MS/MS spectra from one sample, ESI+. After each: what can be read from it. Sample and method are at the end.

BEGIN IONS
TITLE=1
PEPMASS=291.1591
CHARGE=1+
57.071 572 C4H9+
59.050 325 C3H7O+
69.070 178 C5H9+
71.086 761 C5H11+
81.070 273 C6H9+
87.045 523 C4H7O2+
89.060 207
93.070 228 C7H9+ (loss of C10H14O4)
95.086 293 C7H11+ (loss of C10H12O4)
103.039 999 C4H7O3+ (loss of C13H16O)
103.076 919 C5H11O2+ (loss of C12H12O2)
107.086 314 C8H11+ (loss of C9H12O4)
109.101 225 C8H13+ (loss of C9H10O4)
119.070 645 C5H11O3+ (loss of C12H12O)
119.085 199 C9H11+ (loss of C8H12O4)
121.101 242
123.044 330 C7H7O2+ (loss of C10H16O2)
133.101 168
171.080 330 C12H11O+ (loss of C5H12O3)
227.143 375 C16H19O+ (loss of CH2O2 + H2O)
245.153 308 C16H21O2+ (loss of CH2O2)
291.159 274 C17H23O4+ precursor
END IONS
Likely formula C17H22O4 ([M+H]+, ion C17H23O4+). Estimated probability 0.84. RT 7.6 min.

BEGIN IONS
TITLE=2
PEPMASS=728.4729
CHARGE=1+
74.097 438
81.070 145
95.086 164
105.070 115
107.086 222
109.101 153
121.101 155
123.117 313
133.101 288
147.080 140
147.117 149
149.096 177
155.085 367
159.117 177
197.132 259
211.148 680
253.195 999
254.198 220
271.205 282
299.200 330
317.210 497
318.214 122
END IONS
By mass alone: 155.085 C12H11+, 109.101 C8H13+, 107.086 C8H11+, 105.070 C8H9+, 95.086 C7H11+, 81.070 C6H9+, 74.097 C4H12N+. RT 7.9 min.

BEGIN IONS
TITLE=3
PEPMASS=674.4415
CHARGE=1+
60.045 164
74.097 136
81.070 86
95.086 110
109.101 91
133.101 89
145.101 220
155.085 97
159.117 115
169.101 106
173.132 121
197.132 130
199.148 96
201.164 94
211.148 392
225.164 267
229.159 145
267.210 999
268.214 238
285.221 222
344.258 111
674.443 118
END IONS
By mass alone: 169.101 C13H13+, 155.085 C12H11+, 109.101 C8H13+, 95.086 C7H11+, 81.070 C6H9+. Candidate ion formulas, none certain: C42H60NO6+ 0.41. RT 7.7 min.

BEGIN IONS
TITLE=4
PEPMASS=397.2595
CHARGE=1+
57.071 72 C4H9+
74.097 488 C4H12N+
75.100 23
106.065 999 C7H8N+
107.069 82
132.044 280 C8H6NO+
133.048 24
199.123 25
205.133 22
225.102 50 C14H13N2O+ (loss of C9H20N2O)
298.191 173 C18H24N3O+ (loss of C5H9NO)
299.194 40
324.170 147 C19H22N3O2+ (loss of C4H11N)
325.174 36
END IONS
[M+H]+ of C23H32N4O2; best candidate, uncertain: CCCCNC(=O)Nc1ccc(Cc2ccc(NC(=O)NCCCC)cc2)cc1. Estimated probability 0.51. RT 7.8 min.
Possible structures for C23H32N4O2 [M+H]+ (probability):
CCCCNC(=O)Nc1ccc(Cc2ccc(NC(=O)NCCCC)cc2)cc1 51%
CC(C)CNC(=O)Nc1ccc(Cc2ccc(NC(=O)NCC(C)C)cc2)cc1 13%
other 36%

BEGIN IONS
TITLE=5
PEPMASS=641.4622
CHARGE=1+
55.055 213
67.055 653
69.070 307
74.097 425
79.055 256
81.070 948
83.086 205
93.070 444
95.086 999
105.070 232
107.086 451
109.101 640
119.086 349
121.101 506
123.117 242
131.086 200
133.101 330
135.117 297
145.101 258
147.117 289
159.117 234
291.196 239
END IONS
By mass alone: 119.086 C9H11+, 109.101 C8H13+, 107.086 C8H11+, 105.070 C8H9+, 95.086 C7H11+, 93.070 C7H9+, 83.086 C6H11+, 81.070 C6H9+, 79.055 C6H7+, 74.097 C4H12N+. RT 7.8 min.

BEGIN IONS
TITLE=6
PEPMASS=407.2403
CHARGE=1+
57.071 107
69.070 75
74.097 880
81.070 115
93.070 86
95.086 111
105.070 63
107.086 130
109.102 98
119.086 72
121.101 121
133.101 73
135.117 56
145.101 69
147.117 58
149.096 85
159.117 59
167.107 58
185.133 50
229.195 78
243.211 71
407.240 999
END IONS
Best ion formula, uncertain: C21H36NaO6+. This ion alone may not settle the call. RT 7.8 min.

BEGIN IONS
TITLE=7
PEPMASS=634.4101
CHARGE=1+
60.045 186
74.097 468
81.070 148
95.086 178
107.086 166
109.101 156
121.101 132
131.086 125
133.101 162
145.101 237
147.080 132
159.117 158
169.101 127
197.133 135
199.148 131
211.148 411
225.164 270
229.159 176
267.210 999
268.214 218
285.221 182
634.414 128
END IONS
By mass alone: 169.101 C13H13+, 109.101 C8H13+, 107.086 C8H11+, 95.086 C7H11+, 81.070 C6H9+. RT 7.6 min.

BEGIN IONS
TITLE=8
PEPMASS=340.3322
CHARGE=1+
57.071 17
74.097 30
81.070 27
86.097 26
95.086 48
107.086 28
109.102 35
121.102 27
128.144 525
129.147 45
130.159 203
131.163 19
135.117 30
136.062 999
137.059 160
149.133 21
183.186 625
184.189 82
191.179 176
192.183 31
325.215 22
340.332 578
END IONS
By mass alone: 136.062 C5H6N5+, 130.159 C8H20N+, 128.144 C8H18N+. Often a marker: 136.062 (protonated adenine); isomers are possible. RT 7.6 min.

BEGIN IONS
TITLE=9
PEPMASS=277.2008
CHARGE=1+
57.071 616 C4H9+
59.050 464 C3H7O+
60.045 128
67.055 248 C5H7+
69.071 156 C5H9+
71.086 730 C5H11+
81.070 365 C6H9+ (loss of C8H20O5)
87.045 605 C4H7O2+ (loss of C10H22O3)
89.060 342 C4H9O2+ (loss of C10H20O3)
93.070 186 C7H9+ (loss of C7H20O5)
95.086 357 C7H11+ (loss of C7H18O5)
103.039 999 C4H7O3+ (loss of C10H22O2)
103.076 556 C5H11O2+ (loss of C9H18O3)
107.086 171 C8H11+ (loss of C6H18O5)
109.065 125 C7H9O+ (loss of C7H20O4)
109.102 245 C8H13+ (loss of C6H16O5)
119.071 391 C5H11O3+ (loss of C9H18O2)
121.101 233
123.081 161 C8H11O+ (loss of C6H18O4)
123.117 126
135.117 150
231.175 130
END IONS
Best ion formula, uncertain: C14H29O5+. Estimated probability 0.58. RT 7.6 min.

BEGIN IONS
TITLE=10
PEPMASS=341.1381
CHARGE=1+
69.071 52 C5H9+
74.097 86
81.070 106 C6H9+
95.086 169 C7H11+
109.101 95 C8H13+
136.062 146
137.060 999 C8H9O2+
138.063 86
143.086 50 C11H11+ (loss of C9H10O5)
157.101 474
158.105 57
169.101 73 C13H13+ (loss of C7H8O5)
171.117 375
175.076 67 C11H11O2+ (loss of C9H10O3)
181.101 51 C14H13+ (loss of C6H8O5)
183.117 146 C14H15+ (loss of C6H6O5)
185.133 85 C14H17+ (loss of C6H4O5)
195.117 88 C15H15+ (loss of C5H6O5)
209.133 123 C16H17+ (loss of C4H4O5)
223.148 54 C17H19+ (loss of C3H2O5)
265.194 164
283.205 152
END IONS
Likely formula C20H20O5 ([M+H]+, ion C20H21O5+). Estimated probability 0.77. RT 7.8 min.

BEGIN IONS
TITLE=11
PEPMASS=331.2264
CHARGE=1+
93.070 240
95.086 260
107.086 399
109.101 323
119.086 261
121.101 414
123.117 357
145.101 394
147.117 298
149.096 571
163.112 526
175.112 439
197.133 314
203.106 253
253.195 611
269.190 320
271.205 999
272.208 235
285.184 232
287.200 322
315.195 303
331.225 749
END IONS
Neutral losses: C2H6O to 285.184, C2H4O2 to 271.205. By mass alone: 163.112 C11H15O+, 119.086 C9H11+, 109.101 C8H13+, 107.086 C8H11+, 95.086 C7H11+, 93.070 C7H9+. RT 7.8 min.

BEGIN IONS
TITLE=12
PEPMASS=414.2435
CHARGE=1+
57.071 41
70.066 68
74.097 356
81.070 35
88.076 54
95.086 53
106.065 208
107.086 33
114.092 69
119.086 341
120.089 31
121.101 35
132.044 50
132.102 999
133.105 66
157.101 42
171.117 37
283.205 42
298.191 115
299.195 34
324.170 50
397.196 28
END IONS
By mass alone: 132.102 C6H14NO2+, 119.086 C9H11+, 114.092 C6H12NO+, 106.065 C7H8N+, 95.086 C7H11+, 88.076 C4H10NO+, 74.097 C4H12N+, 70.066 C4H8N+. Candidate ion formulas, none certain: C28H32NO2+ 0.10. RT 7.8 min.

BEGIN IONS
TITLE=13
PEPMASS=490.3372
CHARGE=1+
69.070 105 C5H9+
71.086 488 C5H11+
74.097 749 C4H12N+
81.070 150 C6H9+
87.044 103 C4H7O2+
89.060 999 C4H9O2+
93.070 144 C7H9+
95.086 173 C7H11+
105.070 107 C8H9+
107.086 160 C8H11+
109.101 154 C8H13+
119.086 130 C9H11+
121.065 416 C8H9O+
121.101 154
133.086 453
133.101 126
135.117 108
137.059 111 C8H9O2+
147.080 215
165.091 228 C10H13O2+
191.143 252 C13H19O+
235.169 283 C15H23O2+
END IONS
Best ion formula, uncertain: C25H48NO8+. Estimated probability 0.60. RT 7.8 min.

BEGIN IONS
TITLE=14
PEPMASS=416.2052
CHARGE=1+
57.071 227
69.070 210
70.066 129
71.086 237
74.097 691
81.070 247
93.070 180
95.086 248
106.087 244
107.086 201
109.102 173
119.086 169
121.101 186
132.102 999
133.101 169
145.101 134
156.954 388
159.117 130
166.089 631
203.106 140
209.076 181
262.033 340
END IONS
By mass alone: 132.102 C6H14NO2+, 119.086 C9H11+, 109.102 C8H13+, 107.086 C8H11+, 106.087 C4H12NO2+, 95.086 C7H11+, 93.070 C7H9+, 81.070 C6H9+, 74.097 C4H12N+, 71.086 C5H11+, 70.066 C4H8N+, 69.070 C5H9+. RT 7.6 min.

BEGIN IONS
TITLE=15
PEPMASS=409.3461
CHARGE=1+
69.070 242 C5H9+
74.097 999
81.070 475 C6H9+
93.070 253 C7H9+
95.086 639 C7H11+
105.070 226 C8H9+
107.086 395 C8H11+
109.101 407 C8H13+
119.086 302 C9H11+
121.101 377
123.117 199
133.101 380
135.117 313
145.101 300
147.117 264
149.132 243 C11H17+
157.101 276
159.117 223
161.133 263 C12H17+
187.148 250 C14H19+
201.164 200 C15H21+
297.184 246
END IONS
The ion is C29H45O+. Estimated probability 0.99. RT 7.9 min.

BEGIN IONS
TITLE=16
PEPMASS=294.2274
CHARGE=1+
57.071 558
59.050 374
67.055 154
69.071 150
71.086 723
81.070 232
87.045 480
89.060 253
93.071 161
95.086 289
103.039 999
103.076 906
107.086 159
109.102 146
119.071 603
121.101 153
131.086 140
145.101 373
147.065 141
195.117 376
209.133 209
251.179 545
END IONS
By mass alone: 119.071 C5H11O3+, 103.076 C5H11O2+, 95.086 C7H11+, 89.060 C4H9O2+, 87.045 C4H7O2+, 81.070 C6H9+. Often a marker: 89.060 (polyethylene glycol unit); isomers are possible. RT 7.6 min.

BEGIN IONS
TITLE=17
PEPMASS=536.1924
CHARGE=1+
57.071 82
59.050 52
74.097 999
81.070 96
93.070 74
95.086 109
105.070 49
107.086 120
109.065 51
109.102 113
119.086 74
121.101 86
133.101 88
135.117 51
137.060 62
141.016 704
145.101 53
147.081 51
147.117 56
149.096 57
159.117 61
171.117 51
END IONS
By mass alone: 119.086 C9H11+, 109.102 C8H13+, 109.065 C7H9O+, 107.086 C8H11+, 95.086 C7H11+, 93.070 C7H9+, 81.070 C6H9+. RT 7.6 min.

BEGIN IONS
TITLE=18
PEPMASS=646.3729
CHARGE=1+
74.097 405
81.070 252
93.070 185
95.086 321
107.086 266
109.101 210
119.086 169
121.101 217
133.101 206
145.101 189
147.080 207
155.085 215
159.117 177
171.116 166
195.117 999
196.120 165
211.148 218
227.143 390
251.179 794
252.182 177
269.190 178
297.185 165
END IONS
Candidate ion formulas, none certain: C39H52NO7+ 0.72. Assuming C39H52NO7+: fragments: 297.185 C20H25O2+, 269.190 C19H25O+, 251.179 C19H23+, 227.143 C16H19O+, 211.148 C16H19+, 195.117 C15H15+, 155.085 C12H11+, 119.086 C9H11+, 109.101 C8H13+, 107.086 C8H11+, 95.086 C7H11+, 93.070 C7H9+, 81.070 C6H9+, 74.097 C4H12N+. RT 7.8 min.

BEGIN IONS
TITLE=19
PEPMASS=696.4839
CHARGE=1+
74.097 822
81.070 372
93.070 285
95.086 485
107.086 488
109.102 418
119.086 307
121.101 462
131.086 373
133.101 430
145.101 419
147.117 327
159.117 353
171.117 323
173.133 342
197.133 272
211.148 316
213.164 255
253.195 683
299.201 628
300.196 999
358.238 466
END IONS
By mass alone: 119.086 C9H11+, 109.102 C8H13+, 107.086 C8H11+, 95.086 C7H11+, 93.070 C7H9+, 81.070 C6H9+. RT 7.6 min.

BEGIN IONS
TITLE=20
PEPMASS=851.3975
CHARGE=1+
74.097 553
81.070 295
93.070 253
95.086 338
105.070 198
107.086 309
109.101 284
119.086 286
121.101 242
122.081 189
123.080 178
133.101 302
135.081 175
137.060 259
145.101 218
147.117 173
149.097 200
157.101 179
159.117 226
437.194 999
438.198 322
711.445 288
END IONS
By mass alone: 135.081 C9H11O+, 123.080 C8H11O+, 122.081 C4H12NO3+, 119.086 C9H11+, 109.101 C8H13+, 107.086 C8H11+, 105.070 C8H9+, 95.086 C7H11+, 93.070 C7H9+, 81.070 C6H9+. RT 7.9 min.

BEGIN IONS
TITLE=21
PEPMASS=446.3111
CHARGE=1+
69.070 97 C5H9+
71.086 505 C5H11+
74.097 455 C4H12N+
81.070 163 C6H9+
87.045 95 C4H7O2+
89.060 999 C4H9O2+
93.070 179 C7H9+
95.086 174 C7H11+
105.070 110 C8H9+
107.086 192 C8H11+
109.101 145 C8H13+
119.086 122 C9H11+
121.065 517 C8H9O+
121.101 141
131.086 93
133.086 396
133.101 105
147.080 201
165.091 302 C10H13O2+
177.112 99 C8H17O4+
191.143 257 C13H19O+
235.169 250 C15H23O2+
END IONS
Best ion formula, uncertain: C23H44NO7+. This ion alone may not settle the call. Estimated probability 0.69. RT 7.8 min.

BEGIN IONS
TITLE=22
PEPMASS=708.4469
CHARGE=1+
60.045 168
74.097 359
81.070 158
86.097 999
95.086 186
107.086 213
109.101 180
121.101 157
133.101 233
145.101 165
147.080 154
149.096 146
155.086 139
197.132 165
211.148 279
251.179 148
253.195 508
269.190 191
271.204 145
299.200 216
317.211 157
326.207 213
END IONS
By mass alone: 155.086 C12H11+, 109.101 C8H13+, 107.086 C8H11+, 95.086 C7H11+, 86.097 C5H12N+, 81.070 C6H9+, 74.097 C4H12N+. Often a marker: 86.097 (leucine or isoleucine immonium); isomers are possible. Candidate ion formulas, none certain: C42H62NO8+ 0.49. RT 7.9 min.

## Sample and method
Source given for the study: environmental samples
Instrument: Q Exactive HF
Preparation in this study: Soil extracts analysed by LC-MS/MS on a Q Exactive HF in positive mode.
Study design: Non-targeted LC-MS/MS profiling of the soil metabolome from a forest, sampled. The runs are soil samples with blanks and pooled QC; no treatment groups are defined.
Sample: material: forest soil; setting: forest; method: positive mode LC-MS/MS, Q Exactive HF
Dataset: Tuebingen Forest Soil Meta-Metabolome
